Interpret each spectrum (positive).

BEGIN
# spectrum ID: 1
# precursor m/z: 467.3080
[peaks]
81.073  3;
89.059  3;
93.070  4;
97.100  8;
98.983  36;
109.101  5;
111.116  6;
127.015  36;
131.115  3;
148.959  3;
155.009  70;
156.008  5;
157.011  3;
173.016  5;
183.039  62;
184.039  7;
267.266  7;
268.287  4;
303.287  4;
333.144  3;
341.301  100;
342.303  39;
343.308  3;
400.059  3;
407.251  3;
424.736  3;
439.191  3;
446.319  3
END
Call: C23H48O7P+; most likely C23H47O7P as [M+H]+. No structure assigned. (p = 0.87). Eluted at 8.7 min.
Ranked candidates for C23H47O7P [M+H]+: CCCCCCCCCCCCCCCCCC(=O)OCC(O)COP(=O)(O)OCC (in silico) (0.18) | not listed (0.82)
Peak formulas, by exact mass: 97.100 = C7H13+ | 98.983 = H4O4P+ | 109.101 = C8H13+ | 111.116 = C8H15+ | 127.015 = C2H8O4P+ | 155.009 = C3H8O5P+ | 183.039 = C5H12O5P+ | 267.266 = C18H35O+ | 303.287 = C18H39O3+ | 341.301 = C21H41O3+

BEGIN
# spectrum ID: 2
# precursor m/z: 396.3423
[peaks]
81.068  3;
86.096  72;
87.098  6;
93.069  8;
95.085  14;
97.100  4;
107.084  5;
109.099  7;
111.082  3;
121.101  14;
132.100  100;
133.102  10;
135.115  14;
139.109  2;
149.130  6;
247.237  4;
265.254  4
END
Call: Tentatively the lipid FA 18:1 amide of leucine (C24H45NO3, [M+H]+). (p = 0.66). Eluted at 8.3 min.
Peak formulas, by exact mass: 86.096 = C5H12N+ | 93.069 = C7H9+ | 95.085 = C7H11+ | 107.084 = C8H11+ | 109.099 = C8H13+ | 121.101 = C9H13+ | 132.100 = C6H14NO2+ | 135.115 = C10H15+ | 265.254 = C18H33O+

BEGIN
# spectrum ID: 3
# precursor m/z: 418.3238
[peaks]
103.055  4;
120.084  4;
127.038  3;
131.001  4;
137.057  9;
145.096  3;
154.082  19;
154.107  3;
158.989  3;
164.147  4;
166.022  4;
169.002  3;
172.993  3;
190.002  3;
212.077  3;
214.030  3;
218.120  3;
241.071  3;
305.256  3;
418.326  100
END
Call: Composition C24H45NNaO3+; not identified further. Another ion of the same compound would help confirm this. Eluted at 8.3 min.

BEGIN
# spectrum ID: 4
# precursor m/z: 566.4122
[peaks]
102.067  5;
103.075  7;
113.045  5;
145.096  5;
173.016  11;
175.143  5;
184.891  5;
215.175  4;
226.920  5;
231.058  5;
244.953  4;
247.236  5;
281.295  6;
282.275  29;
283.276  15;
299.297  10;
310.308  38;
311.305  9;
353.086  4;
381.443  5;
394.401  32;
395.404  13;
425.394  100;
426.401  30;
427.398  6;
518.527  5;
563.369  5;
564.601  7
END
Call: Tentatively the lipid LPE 24:0 (C29H60NO7P, [M+H]+). (p = 0.56). Eluted at 9.2 min.
Peak formulas, by exact mass: 103.075 = C5H11O2+ | 282.275 = C18H36NO+ | 310.308 = C20H40NO+ | 381.443 = C27H57+ | 394.401 = C26H52NO+ | 425.394 = C27H53O3+

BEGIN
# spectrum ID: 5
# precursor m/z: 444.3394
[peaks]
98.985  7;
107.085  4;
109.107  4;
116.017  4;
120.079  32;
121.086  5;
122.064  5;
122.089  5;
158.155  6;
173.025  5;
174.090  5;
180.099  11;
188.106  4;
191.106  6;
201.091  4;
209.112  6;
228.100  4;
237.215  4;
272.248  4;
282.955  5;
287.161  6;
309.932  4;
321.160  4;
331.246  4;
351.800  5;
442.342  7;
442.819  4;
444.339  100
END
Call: Ion formula probably C26H47NNaO3+. Another ion of the same compound would help confirm this. (p = 0.75). Eluted at 8.4 min.
Peak formulas, by exact mass: 107.085 = C8H11+ | 121.086 = C5H13O3+ | 180.099 = C8H15NNaO2+ | 188.106 = C12H14NO+ | 191.106 = C12H15O2+ | 209.112 = C10H18NaO3+ | 237.215 = C14H30NaO+ | 287.161 = C16H24NaO3+ | 444.339 = precursor

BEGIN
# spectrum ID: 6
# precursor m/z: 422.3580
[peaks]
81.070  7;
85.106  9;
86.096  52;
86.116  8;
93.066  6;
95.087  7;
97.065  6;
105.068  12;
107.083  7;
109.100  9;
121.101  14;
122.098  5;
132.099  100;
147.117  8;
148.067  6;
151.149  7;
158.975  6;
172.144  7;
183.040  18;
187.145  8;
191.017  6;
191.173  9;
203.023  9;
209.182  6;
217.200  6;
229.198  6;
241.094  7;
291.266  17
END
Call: Ion formula probably C26H48NO3+. Some main peaks are unassigned, so the spectrum may be mixed. Eluted at 8.4 min.

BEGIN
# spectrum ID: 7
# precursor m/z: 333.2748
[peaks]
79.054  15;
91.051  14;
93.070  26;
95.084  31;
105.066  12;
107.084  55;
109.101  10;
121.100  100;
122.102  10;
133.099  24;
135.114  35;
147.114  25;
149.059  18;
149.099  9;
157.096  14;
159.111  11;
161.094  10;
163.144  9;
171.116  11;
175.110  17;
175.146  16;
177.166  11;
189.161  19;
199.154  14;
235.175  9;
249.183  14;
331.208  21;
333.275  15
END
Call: Ion formula probably C22H37O2+. (p = 0.66). Eluted at 8.3 min.
Ranked candidates for C22H36O2 [M+H]+: Ganaxolone, CC(=O)C1CCC2C3CCC4CC(C)(O)CCC4(C)C3CCC12C (0.07) | not listed (0.93)
Peak formulas, by exact mass: 79.054 = C6H7+ | 93.070 = C7H9+ | 95.084 = C7H11+ | 107.084 = C8H11+ | 109.101 = C8H13+ | 121.100 = C9H13+ | 133.099 = C10H13+ | 149.059 = C9H9O2+ | 161.094 = C11H13O+ | 171.116 = C13H15+ | 175.110 = C12H15O+ | 175.146 = C13H19+ | 189.161 = C14H21+ | 249.183 = C16H25O2+ | 333.275 = precursor

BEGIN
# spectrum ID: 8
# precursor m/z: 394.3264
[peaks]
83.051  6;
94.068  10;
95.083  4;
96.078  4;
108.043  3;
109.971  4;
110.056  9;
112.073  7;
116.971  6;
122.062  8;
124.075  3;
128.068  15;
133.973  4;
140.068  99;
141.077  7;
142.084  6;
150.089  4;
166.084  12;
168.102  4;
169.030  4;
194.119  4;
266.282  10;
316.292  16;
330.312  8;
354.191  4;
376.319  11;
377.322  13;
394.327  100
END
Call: Composition C24H44NO3+; not identified further. A better scan would help confirm this. Eluted at 8.5 min.

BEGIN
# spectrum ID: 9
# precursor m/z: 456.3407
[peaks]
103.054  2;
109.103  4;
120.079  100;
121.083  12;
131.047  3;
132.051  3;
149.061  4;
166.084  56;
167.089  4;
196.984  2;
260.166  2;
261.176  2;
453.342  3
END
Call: Ion formula probably C29H46NO3+. (p = 0.59). Eluted at 8.4 min.
Peak formulas, by exact mass: 120.079 = C8H10N+ | 166.084 = C9H12NO2+

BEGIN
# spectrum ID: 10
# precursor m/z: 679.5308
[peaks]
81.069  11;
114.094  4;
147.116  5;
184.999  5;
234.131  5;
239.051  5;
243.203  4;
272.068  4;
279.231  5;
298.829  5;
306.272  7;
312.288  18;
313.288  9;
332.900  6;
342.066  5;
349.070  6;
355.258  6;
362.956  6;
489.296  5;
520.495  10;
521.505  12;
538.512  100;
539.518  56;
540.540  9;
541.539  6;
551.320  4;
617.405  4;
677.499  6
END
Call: Tentatively the lipid PE-Cer 34:0;O3 (C36H75N2O7P, [M+H]+). A better scan would help confirm this. (p = 0.56). Eluted at 9.1 min.
Peak formulas, by exact mass: 81.069 = C6H9+ | 147.116 = C11H15+ | 184.999 = C7H6O4P+ | 243.203 = C13H27N2O2+ | 279.231 = C18H31O2+ | 312.288 = C19H38NO2+ | 313.288 = C23H37+ | 521.505 = C33H65N2O2+

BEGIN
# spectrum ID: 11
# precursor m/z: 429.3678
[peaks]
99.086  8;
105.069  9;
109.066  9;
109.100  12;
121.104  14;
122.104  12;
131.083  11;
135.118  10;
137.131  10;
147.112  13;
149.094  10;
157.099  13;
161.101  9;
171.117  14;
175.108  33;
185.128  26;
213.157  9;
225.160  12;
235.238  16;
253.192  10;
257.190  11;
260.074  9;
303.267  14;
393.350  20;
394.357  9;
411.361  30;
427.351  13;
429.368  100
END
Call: Ion formula probably C29H49O2+. A better scan would help confirm this. Eluted at 9.3 min.

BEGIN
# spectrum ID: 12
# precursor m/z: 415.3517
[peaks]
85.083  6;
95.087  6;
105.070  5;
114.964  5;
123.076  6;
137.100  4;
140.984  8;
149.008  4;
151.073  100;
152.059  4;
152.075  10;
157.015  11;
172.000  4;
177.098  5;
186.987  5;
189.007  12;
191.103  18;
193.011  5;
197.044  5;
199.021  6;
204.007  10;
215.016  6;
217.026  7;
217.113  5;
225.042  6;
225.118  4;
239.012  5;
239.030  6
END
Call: Ion formula probably C28H47O2+. A better scan would help confirm this. (p = 0.65). Eluted at 8.5 min.
Ranked candidates for C28H46O2 [M+H]+: CC(C)=CCCC(C)CCCC(C)CCCC1(C)CCc2cc(O)c(C)c(C)c2O1 (0.10) | CC(C)=CCCC(C)CCCC(C)CCCC1(C)CCc2c(C)c(O)cc(C)c2O1 (0.04) | CC(=CCCC(C)CCCC1(C)CCc2cc(O)c(C)c(C)c2O1)CCCC(C)C (0.04) | CC(=CCCC(C)CCCC1(C)CCc2c(C)c(O)cc(C)c2O1)CCCC(C)C (0.04) | CC(=CCCC1(C)CCc2cc(O)c(C)c(C)c2O1)CCCC(C)CCCC(C)C (0.04) | not listed (0.74)
Peak formulas, by exact mass: 105.070 = C8H9+ | 151.073 = C9H11O2+

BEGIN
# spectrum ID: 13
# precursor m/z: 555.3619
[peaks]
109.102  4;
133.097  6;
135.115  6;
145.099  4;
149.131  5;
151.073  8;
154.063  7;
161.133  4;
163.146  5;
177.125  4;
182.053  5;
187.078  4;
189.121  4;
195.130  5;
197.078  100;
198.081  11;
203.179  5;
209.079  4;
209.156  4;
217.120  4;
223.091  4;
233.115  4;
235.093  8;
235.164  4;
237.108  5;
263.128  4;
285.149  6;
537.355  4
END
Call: Ion formula probably C34H51O6+. A better scan would help confirm this. (p = 0.84). Eluted at 8.6 min.
Peak formulas, by exact mass: 135.115 = C10H15+ | 145.099 = C11H13+ | 149.131 = C11H17+ | 151.073 = C9H11O2+ | 161.133 = C12H17+ | 163.146 = C12H19+ | 177.125 = C12H17O+ | 197.078 = C10H13O4+ | 203.179 = C15H23+ | 217.120 = C14H17O2+ | 233.115 = C14H17O3+ | 235.093 = C13H15O4+ | 285.149 = C18H21O3+ | 537.355 = C34H49O5+

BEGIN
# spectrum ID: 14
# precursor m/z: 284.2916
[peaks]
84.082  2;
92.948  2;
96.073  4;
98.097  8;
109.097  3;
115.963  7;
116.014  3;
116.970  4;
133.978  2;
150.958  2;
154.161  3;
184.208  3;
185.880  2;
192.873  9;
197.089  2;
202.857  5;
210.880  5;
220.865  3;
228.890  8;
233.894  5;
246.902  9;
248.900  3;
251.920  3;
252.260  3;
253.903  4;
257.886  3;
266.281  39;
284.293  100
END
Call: Ion formula probably C18H38NO+. Eluted at 9.2 min.

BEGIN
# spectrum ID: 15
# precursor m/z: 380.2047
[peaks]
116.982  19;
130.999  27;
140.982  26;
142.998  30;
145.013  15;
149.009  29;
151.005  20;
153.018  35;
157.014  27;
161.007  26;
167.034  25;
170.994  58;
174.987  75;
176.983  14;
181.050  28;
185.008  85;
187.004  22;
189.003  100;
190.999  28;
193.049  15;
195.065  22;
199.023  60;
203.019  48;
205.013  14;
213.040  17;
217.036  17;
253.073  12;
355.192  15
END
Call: Reads as metal adduct ion. (p = 0.60). Eluted at 8.4 min.

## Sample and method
Source: Mus musculus
Acquired on: impact
Health: healthy
Method: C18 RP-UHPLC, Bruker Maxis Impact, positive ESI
Extract: methanol-water (1:1)
Material: caecum tissue
Title: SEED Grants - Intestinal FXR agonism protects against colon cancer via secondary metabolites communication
Keywords: SEED Grants, Mouse, GNPS, Metabolomics
